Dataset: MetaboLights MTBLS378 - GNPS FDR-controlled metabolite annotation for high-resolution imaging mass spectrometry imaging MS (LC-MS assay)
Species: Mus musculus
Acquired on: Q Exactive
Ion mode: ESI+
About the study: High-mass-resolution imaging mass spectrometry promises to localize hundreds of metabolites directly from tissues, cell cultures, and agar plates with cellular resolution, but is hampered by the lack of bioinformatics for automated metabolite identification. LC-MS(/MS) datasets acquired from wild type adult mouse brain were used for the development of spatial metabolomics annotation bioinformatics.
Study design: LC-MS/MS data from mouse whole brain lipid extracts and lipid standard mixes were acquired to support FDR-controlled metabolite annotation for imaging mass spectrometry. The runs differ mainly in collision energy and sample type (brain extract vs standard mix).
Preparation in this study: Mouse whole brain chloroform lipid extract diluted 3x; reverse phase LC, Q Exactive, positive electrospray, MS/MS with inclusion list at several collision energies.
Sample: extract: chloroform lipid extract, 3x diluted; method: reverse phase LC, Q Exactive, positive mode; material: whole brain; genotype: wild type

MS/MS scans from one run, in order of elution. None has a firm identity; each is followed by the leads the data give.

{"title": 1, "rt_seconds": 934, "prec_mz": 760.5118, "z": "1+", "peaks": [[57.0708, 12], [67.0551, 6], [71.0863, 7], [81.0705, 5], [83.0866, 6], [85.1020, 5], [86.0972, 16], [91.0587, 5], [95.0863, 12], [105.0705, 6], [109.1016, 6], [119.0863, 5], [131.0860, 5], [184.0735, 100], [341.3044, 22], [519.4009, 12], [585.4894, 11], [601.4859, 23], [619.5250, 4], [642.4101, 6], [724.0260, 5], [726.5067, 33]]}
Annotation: Ion C40H75NO10P+, likely [M+H]+ of C40H74NO10P; structure open.
Annotated peaks: 57.0708 C4H9+; 67.0551 C5H7+; 71.0863 C5H11+; 81.0705 C6H9+; 83.0866 C6H11+; 85.1020 C6H13+; 86.0972 C5H12N+; 95.0863 C7H11+; 105.0705 C8H9+; 109.1016 C8H13+; 119.0863 C9H11+; 131.0860 C10H11+; 585.4894 C38H65O4+; 601.4859 C38H65O5+; 619.5250 C39H72O3P+

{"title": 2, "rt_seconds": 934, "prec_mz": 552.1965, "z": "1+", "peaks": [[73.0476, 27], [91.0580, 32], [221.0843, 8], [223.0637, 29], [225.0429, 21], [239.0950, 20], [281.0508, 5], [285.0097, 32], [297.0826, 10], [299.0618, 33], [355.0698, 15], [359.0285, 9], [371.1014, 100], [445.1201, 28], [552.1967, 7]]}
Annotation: Likely siloxane background ion.

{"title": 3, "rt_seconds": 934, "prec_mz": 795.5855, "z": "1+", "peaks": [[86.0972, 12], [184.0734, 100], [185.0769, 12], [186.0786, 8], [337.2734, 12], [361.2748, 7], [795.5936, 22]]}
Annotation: Likely the lipid PC 33:1;O2 (C41H80NO10P, [M+NH4]+).
Annotated peaks: 86.0972 C5H12N+; 361.2748 C23H37O3+; 795.5936 C41H84N2O10P+ (precursor)
